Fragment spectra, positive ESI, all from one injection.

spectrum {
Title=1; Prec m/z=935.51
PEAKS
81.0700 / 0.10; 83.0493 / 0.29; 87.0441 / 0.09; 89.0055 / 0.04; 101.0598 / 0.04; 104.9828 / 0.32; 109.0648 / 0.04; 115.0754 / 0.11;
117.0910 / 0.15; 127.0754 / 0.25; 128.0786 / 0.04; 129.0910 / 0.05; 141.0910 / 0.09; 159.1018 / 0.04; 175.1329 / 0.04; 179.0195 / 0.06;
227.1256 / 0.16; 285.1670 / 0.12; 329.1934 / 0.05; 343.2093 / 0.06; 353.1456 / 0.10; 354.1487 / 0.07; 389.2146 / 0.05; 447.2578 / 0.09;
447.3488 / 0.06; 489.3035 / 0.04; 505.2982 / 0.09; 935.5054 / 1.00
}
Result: By mass alone: 159.1018 C8H15O3+, 127.0754 C7H11O2+, 117.0910 C6H13O2+, 115.0754 C6H11O2+, 109.0648 C7H9O+, 101.0598 C5H9O2+, 87.0441 C4H7O2+, 83.0493 C5H7O+, 81.0700 C6H9+. Retention time: 514 s.

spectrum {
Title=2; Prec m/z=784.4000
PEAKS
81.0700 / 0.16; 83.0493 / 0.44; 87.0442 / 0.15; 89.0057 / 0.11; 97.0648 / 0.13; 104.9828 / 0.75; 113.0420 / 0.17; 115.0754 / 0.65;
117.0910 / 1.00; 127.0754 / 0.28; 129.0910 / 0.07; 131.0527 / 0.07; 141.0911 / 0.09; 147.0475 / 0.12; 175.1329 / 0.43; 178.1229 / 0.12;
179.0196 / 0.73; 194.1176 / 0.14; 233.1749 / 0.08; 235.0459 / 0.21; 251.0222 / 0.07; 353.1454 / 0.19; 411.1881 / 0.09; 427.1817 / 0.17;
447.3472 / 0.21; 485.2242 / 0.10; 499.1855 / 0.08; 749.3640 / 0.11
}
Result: By mass alone: 141.0911 C8H13O2+, 127.0754 C7H11O2+, 117.0910 C6H13O2+, 115.0754 C6H11O2+, 97.0648 C6H9O+, 87.0442 C4H7O2+, 83.0493 C5H7O+, 81.0700 C6H9+. Retention time: 517 s.

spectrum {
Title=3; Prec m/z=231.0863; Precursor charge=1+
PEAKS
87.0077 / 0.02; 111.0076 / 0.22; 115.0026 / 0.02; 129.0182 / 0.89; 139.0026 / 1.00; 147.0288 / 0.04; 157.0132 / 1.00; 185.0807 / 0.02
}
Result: By mass alone: 111.0076 C5H3O3+. Retention time: 518 s.

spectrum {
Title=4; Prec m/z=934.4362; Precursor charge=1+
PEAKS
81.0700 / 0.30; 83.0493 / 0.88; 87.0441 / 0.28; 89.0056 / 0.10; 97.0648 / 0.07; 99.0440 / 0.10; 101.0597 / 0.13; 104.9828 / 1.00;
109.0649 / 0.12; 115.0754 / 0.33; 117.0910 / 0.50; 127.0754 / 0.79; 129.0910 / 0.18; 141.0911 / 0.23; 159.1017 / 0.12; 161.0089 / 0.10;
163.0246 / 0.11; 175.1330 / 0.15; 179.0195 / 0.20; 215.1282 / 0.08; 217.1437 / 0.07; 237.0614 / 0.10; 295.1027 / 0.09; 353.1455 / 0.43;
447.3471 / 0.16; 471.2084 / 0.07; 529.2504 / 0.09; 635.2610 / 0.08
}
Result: By mass alone: 159.1017 C8H15O3+, 141.0911 C8H13O2+, 129.0910 C7H13O2+, 127.0754 C7H11O2+, 117.0910 C6H13O2+, 115.0754 C6H11O2+, 109.0649 C7H9O+, 101.0597 C5H9O2+, 99.0440 C5H7O2+, 97.0648 C6H9O+, 87.0441 C4H7O2+, 83.0493 C5H7O+, 81.0700 C6H9+. Retention time: 518 s.

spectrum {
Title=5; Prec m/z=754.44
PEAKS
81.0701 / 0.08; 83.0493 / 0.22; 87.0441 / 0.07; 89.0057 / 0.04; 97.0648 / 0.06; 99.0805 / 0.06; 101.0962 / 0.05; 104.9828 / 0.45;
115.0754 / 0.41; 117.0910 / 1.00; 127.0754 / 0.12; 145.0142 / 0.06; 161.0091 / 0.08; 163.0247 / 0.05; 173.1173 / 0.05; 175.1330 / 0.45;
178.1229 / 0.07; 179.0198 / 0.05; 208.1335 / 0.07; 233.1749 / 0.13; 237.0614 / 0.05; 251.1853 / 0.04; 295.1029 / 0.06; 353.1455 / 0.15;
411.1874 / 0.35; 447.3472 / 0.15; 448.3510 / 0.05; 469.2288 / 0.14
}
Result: By mass alone: 127.0754 C7H11O2+, 117.0910 C6H13O2+, 115.0754 C6H11O2+, 99.0805 C6H11O+, 97.0648 C6H9O+, 87.0441 C4H7O2+, 83.0493 C5H7O+, 81.0701 C6H9+. Retention time: 519 s.

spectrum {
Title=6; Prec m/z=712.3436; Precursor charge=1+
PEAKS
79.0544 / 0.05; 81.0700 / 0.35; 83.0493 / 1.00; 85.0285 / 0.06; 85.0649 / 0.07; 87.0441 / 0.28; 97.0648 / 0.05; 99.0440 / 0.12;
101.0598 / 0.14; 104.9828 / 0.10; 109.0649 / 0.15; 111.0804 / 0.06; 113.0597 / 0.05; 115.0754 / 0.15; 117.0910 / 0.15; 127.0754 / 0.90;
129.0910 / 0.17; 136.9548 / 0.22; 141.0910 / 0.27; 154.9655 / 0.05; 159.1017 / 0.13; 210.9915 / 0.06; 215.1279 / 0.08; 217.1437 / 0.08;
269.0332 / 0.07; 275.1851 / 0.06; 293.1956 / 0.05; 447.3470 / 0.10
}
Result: By mass alone: 159.1017 C8H15O3+, 127.0754 C7H11O2+, 117.0910 C6H13O2+, 115.0754 C6H11O2+, 109.0649 C7H9O+, 101.0598 C5H9O2+, 97.0648 C6H9O+, 87.0441 C4H7O2+, 85.0649 C5H9O+, 85.0285 C4H5O2+, 83.0493 C5H7O+, 81.0700 C6H9+, 79.0544 C6H7+. Retention time: 519 s.

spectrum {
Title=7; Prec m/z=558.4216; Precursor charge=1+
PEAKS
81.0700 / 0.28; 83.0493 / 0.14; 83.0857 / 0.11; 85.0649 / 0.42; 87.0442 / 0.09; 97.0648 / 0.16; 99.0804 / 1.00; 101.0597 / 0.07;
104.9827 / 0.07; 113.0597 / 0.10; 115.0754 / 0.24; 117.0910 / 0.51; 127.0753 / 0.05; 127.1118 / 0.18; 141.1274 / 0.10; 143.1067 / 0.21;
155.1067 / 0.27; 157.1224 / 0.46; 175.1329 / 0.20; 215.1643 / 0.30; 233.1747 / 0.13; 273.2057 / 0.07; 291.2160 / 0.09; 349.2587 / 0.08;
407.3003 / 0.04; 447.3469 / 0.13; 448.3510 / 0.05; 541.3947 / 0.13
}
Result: By mass alone: 157.1224 C9H17O2+, 155.1067 C9H15O2+, 143.1067 C8H15O2+, 127.1118 C8H15O+, 115.0754 C6H11O2+, 99.0804 C6H11O+, 97.0648 C6H9O+, 87.0442 C4H7O2+, 85.0649 C5H9O+, 83.0857 C6H11+, 83.0493 C5H7O+, 81.0700 C6H9+. Retention time: 520 s.

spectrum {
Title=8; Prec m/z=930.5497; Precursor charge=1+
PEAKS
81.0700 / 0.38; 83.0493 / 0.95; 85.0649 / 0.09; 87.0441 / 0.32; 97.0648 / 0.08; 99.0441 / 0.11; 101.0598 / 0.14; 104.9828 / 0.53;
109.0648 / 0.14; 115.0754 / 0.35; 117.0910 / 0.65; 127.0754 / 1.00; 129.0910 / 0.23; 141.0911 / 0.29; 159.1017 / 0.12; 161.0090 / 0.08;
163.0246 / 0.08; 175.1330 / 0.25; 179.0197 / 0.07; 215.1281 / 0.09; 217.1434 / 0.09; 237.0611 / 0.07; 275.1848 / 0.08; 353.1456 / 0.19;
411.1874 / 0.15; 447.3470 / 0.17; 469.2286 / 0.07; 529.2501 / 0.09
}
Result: By mass alone: 159.1017 C8H15O3+, 141.0911 C8H13O2+, 127.0754 C7H11O2+, 117.0910 C6H13O2+, 115.0754 C6H11O2+, 109.0648 C7H9O+, 101.0598 C5H9O2+, 99.0441 C5H7O2+, 97.0648 C6H9O+, 87.0441 C4H7O2+, 85.0649 C5H9O+, 83.0493 C5H7O+, 81.0700 C6H9+. Retention time: 521 s.

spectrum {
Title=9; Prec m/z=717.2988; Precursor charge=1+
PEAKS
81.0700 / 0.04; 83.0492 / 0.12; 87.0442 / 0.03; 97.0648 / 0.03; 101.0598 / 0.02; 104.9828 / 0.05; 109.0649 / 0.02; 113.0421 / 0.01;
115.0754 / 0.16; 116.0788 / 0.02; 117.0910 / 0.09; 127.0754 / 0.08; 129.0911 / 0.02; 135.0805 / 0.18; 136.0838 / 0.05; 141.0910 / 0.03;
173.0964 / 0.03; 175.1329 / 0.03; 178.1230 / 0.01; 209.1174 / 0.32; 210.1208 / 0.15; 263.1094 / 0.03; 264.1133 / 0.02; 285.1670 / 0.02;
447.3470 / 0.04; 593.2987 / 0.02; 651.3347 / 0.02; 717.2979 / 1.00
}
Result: By mass alone: 141.0910 C8H13O2+, 135.0805 C9H11O+, 129.0911 C7H13O2+, 127.0754 C7H11O2+, 117.0910 C6H13O2+, 115.0754 C6H11O2+, 109.0649 C7H9O+, 101.0598 C5H9O2+, 97.0648 C6H9O+, 87.0442 C4H7O2+, 83.0492 C5H7O+, 81.0700 C6H9+. Retention time: 521 s.

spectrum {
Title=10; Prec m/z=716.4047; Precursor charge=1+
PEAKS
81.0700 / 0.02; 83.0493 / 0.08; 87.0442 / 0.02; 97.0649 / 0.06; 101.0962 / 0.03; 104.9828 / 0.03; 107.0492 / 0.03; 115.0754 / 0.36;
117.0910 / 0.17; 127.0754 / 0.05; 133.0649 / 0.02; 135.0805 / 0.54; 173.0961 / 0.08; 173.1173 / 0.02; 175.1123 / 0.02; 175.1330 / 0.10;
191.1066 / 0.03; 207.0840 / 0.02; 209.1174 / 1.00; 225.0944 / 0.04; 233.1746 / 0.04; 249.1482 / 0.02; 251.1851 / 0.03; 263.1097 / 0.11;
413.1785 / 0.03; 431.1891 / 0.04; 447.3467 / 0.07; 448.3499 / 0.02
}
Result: By mass alone: 135.0805 C9H11O+, 117.0910 C6H13O2+, 115.0754 C6H11O2+, 97.0649 C6H9O+, 83.0493 C5H7O+. Retention time: 522 s.

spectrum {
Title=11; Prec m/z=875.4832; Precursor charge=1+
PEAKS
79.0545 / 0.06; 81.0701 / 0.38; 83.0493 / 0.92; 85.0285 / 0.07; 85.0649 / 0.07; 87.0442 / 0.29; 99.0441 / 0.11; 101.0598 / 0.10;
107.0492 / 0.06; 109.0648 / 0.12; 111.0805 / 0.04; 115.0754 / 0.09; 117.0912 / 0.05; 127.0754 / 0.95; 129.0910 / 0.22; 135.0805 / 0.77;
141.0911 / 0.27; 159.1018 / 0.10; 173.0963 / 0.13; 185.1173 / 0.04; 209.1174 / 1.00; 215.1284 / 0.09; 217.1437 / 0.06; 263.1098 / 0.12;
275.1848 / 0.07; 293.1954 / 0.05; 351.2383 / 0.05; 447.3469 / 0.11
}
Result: By mass alone: 159.1018 C8H15O3+, 141.0911 C8H13O2+, 135.0805 C9H11O+, 129.0910 C7H13O2+, 127.0754 C7H11O2+, 117.0912 C6H13O2+, 115.0754 C6H11O2+, 109.0648 C7H9O+, 107.0492 C7H7O+, 101.0598 C5H9O2+, 99.0441 C5H7O2+, 87.0442 C4H7O2+, 85.0649 C5H9O+, 85.0285 C4H5O2+, 83.0493 C5H7O+, 81.0701 C6H9+, 79.0545 C6H7+. Retention time: 523 s.

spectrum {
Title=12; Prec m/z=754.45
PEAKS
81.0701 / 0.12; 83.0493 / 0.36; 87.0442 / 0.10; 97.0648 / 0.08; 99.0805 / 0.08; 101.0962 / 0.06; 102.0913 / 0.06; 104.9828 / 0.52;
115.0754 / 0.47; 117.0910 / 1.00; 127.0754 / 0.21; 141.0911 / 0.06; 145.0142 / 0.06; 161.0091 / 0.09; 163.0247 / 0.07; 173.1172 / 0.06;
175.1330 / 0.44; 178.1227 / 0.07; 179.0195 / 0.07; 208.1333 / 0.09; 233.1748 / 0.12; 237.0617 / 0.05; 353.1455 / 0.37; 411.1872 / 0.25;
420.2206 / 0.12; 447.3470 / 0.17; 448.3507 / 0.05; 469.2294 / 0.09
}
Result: By mass alone: 141.0911 C8H13O2+, 127.0754 C7H11O2+, 117.0910 C6H13O2+, 115.0754 C6H11O2+, 102.0913 C5H12NO+, 101.0962 C6H13O+, 99.0805 C6H11O+, 97.0648 C6H9O+, 87.0442 C4H7O2+, 83.0493 C5H7O+, 81.0701 C6H9+. Retention time: 524 s.

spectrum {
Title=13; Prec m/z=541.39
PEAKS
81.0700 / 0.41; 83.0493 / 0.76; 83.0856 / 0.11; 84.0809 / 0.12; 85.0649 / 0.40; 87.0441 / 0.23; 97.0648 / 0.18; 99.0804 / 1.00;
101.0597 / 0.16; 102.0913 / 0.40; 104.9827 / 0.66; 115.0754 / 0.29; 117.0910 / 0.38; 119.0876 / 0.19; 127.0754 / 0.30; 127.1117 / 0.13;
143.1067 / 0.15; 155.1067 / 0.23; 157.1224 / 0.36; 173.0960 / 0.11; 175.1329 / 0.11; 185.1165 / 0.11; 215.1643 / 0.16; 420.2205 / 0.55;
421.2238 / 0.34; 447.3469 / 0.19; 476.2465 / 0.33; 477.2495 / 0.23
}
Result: By mass alone: 157.1224 C9H17O2+, 155.1067 C9H15O2+, 143.1067 C8H15O2+, 127.1117 C8H15O+, 127.0754 C7H11O2+, 117.0910 C6H13O2+, 115.0754 C6H11O2+, 102.0913 C5H12NO+, 101.0597 C5H9O2+, 99.0804 C6H11O+, 97.0648 C6H9O+, 87.0441 C4H7O2+, 85.0649 C5H9O+, 84.0809 C5H10N+, 83.0856 C6H11+, 83.0493 C5H7O+, 81.0700 C6H9+. Retention time: 526 s.

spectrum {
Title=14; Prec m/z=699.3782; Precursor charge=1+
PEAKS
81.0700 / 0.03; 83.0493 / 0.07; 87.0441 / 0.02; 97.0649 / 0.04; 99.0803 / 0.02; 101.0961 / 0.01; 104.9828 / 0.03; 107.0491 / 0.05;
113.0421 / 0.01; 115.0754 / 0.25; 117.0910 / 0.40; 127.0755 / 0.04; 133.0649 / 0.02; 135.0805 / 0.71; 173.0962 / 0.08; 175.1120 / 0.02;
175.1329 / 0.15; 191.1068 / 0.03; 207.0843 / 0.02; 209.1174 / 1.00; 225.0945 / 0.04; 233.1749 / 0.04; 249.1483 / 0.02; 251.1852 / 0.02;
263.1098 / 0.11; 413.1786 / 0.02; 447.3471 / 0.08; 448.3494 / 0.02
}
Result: By mass alone: 135.0805 C9H11O+, 117.0910 C6H13O2+, 115.0754 C6H11O2+, 107.0491 C7H7O+, 83.0493 C5H7O+. Retention time: 526 s.

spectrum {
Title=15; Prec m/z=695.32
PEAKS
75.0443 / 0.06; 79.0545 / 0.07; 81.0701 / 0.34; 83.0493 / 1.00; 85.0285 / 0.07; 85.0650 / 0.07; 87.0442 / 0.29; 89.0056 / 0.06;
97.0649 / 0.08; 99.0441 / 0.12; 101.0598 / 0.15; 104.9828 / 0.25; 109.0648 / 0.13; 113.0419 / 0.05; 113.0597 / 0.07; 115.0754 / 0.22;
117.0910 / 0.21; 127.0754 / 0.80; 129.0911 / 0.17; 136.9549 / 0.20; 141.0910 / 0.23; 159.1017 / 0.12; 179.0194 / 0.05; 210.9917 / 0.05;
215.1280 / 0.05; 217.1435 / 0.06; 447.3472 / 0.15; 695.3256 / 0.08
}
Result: By mass alone: 159.1017 C8H15O3+, 141.0910 C8H13O2+, 129.0911 C7H13O2+, 127.0754 C7H11O2+, 117.0910 C6H13O2+, 115.0754 C6H11O2+, 113.0597 C6H9O2+, 109.0648 C7H9O+, 101.0598 C5H9O2+, 99.0441 C5H7O2+, 97.0649 C6H9O+, 87.0442 C4H7O2+, 85.0650 C5H9O+, 85.0285 C4H5O2+, 83.0493 C5H7O+, 81.0701 C6H9+, 79.0545 C6H7+, 75.0443 C3H7O2+. Retention time: 527 s.

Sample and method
Source given for the study: environmental samples
Instrument: Q Exactive
Preparation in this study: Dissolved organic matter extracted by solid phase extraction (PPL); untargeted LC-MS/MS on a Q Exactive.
Run details: material: coral reef dissolved organic matter (PPL extract); setting: coral reef incubation experiment; extract: solid phase extraction PPL
Study: Coral reef DOM - REACTOME Hawaii 2017
